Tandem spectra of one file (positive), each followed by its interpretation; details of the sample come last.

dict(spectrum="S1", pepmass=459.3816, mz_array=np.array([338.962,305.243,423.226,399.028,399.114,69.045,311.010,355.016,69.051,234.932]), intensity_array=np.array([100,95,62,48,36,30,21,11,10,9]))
Tentative composition C28H52NaO3+. Another ion of the same compound would help confirm this. Retention 276 s.

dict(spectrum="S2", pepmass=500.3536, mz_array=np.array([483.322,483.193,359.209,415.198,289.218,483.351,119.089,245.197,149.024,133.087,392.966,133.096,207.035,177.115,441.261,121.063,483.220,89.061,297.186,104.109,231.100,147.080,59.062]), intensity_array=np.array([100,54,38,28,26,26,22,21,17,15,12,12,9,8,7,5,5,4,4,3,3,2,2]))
Small ions: 133.096 C5H13N2O2+, 133.087 C6H13O3+. Retention 76 s.

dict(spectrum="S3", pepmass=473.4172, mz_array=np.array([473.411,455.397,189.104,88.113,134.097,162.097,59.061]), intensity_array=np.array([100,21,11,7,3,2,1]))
Small ions: 134.097 C9H12N+, 88.113 C5H14N+. Retention 183 s.

dict(spectrum="S4", pepmass=345.1284, mz_array=np.array([152.070,183.996,328.104,185.992,181.998,93.020,345.130,236.998,95.017,75.994,110.060,238.997,292.000,112.895,262.925,77.991,57.045,290.000,110.046,262.983,112.043,201.021,141.018,98.920,113.024,159.027,104.992,235.000]), intensity_array=np.array([100,59,24,21,19,17,11,10,9,8,8,7,6,6,5,4,4,4,3,3,3,3,2,2,2,1,1,1]), ion=["C8H10NO2+ (C6H11NO6 lost)","","C14H18NO8+ (NH3 lost)","","","","C14H21N2O8+ precursor","","","","C6H8NO+","","","","","","C2H5N2+","","","","","","","","","","",""])
[M+NH4]+ of C14H17NO8; a weak lead is Acetaminophen glucuronide, CC(=O)Nc1ccc(OC2OC(C(=O)O)C(O)C(O)C2O)cc1 or something close to it. Likely class: Organooxygen compounds. Retention 21 s.
Ranked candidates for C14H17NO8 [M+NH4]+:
  Acetaminophen glucuronide, CC(=O)Nc1ccc(OC2OC(C(=O)O)C(O)C(O)C2O)cc1: 68%
  CC(=O)Nc1ccccc1OC1OC(C(=O)O)C(O)C(O)C1O: 5%
  something else: 27%

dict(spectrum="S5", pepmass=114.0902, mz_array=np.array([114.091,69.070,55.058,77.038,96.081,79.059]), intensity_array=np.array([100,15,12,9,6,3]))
Neutral losses: H2O to 96.081, CH3NO to 69.070. Small ions: 96.081 C6H10N+, 69.070 C5H9+. Retention 185 s.

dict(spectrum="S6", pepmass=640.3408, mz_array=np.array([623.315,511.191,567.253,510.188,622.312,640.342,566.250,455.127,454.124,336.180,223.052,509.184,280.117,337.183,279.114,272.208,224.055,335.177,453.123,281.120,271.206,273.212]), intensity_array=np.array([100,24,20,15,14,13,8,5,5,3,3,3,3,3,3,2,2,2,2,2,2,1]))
Neutral losses: NH3 to 623.315. Ranked ion formulas (unconfirmed): C31H50N3O11+ 0.22. Retention 284 s.

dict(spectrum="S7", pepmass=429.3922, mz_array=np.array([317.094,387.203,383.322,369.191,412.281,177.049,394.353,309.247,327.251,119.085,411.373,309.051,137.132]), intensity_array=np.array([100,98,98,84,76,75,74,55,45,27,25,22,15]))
Small ions: 137.132 C10H17+, 119.085 C9H11+. Retention 193 s.

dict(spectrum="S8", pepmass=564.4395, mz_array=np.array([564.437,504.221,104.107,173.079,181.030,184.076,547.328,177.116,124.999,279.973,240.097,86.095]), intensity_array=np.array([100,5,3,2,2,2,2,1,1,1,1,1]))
Tentative composition C30H63NO6P+. Retention 279 s.

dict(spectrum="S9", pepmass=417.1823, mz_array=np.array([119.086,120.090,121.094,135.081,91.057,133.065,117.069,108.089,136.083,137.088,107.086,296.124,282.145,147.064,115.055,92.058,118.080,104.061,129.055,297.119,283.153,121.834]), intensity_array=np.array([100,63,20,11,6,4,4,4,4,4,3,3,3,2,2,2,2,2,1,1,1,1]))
Small ions: 135.081 C9H11O+, 119.086 C9H11+. Ranked ion formulas (unconfirmed): C22H29N2O4S+ 0.28. Retention 42 s.

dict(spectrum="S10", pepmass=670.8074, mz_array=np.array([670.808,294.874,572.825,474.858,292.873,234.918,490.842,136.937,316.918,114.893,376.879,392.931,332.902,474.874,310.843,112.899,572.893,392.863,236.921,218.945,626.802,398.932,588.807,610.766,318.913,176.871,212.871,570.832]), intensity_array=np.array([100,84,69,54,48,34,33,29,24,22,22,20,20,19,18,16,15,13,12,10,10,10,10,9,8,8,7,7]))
Reads as inorganic or metal-containing ion. Retention 26 s.

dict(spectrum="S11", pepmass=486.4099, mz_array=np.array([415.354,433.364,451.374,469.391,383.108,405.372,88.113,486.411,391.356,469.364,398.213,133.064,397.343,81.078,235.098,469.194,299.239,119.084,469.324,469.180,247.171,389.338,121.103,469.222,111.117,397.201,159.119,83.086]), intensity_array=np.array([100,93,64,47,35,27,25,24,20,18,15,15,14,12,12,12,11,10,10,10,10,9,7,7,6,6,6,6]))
Neutral losses: H2O + NH3 to 451.374. Small ions: 111.117 C8H15+, 88.113 C5H14N+, 83.086 C6H11+. Retention 69 s.

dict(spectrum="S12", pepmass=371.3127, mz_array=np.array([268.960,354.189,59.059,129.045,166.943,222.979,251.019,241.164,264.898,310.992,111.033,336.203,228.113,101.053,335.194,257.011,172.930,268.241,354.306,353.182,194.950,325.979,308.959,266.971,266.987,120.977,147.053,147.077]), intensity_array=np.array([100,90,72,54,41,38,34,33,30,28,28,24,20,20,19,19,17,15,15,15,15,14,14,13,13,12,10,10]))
Small ions: 129.045 C8H5N2+, 59.059 C2H7N2+. Retention 13 s.

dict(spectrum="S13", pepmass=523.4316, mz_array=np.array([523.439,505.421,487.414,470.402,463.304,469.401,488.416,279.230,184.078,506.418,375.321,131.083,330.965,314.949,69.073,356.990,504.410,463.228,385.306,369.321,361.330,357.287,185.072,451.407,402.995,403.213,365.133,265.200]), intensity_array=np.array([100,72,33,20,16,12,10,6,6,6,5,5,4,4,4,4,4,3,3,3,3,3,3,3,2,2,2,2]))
Neutral losses: H2O to 505.421, 2 H2O to 487.414, 3 H2O to 469.401. Ranked ion formulas (unconfirmed): C27H59N2O7+ 0.09. Retention 174 s.

dict(spectrum="S14", pepmass=504.3032, mz_array=np.array([504.308,363.288,486.299,445.277,487.347,360.208,332.296,502.706,292.238,443.988,362.136,486.350,444.270,289.261,444.287,240.099,289.245,343.119,332.311,173.017,443.251,62.059,161.131,81.075,59.062,216.071,431.203]), intensity_array=np.array([100,48,20,6,5,4,3,2,2,2,2,2,2,2,2,1,1,1,1,1,1,1,1,1,1,1,1]), ion=["C25H47NO7P+ precursor","C23H39O3+ (C2H8NO4P lost)","C25H45NO6P+ (H2O lost)","","","","C22H38NO+ (C3H9O6P lost)","","","","","","","","","","","","","","","","","","","",""])
Probably LPE 20:3, C25H46NO7P, as [M+H]+. Retention 102 s.

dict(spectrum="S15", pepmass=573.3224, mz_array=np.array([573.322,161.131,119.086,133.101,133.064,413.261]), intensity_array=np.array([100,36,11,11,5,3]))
Small ions: 133.101 C10H13+, 119.086 C9H11+. Retention 233 s.

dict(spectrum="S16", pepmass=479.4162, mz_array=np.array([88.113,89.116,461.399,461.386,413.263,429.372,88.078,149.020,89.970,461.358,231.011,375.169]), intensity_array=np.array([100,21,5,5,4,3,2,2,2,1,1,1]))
Small ions: 88.113 C5H14N+. Ranked ion formulas (unconfirmed): C29H55N2O3+ 0.10. Retention 235 s.

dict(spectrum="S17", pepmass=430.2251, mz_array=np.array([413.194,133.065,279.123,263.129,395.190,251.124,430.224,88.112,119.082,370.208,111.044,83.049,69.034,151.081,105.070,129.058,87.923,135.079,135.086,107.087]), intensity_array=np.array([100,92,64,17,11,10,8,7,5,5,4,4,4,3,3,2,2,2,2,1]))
Neutral losses: H2O + NH3 to 395.190. Small ions: 88.112 C5H14N+. Retention 55 s.

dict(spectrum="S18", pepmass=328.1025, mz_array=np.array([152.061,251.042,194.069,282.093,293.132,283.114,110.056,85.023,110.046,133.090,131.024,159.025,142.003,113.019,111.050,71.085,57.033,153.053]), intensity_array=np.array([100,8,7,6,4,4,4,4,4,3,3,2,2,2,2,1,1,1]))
Tentative composition C14H18NO8+. Another ion of the same compound would help confirm this. Retention 20 s.

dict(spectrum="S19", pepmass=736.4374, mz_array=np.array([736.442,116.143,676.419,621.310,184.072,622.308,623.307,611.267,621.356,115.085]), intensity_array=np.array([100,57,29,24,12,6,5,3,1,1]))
Neutral losses: C2H4O2 to 676.419. Small ions: 116.143 C7H18N+. Retention 287 s.

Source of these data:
Species: Homo sapiens
Material: plasma
Clinical group: control
Dataset: Metabolomics Workbench ST000663 - GNPS - Metabolic Syndrome Plasma Lipidomics
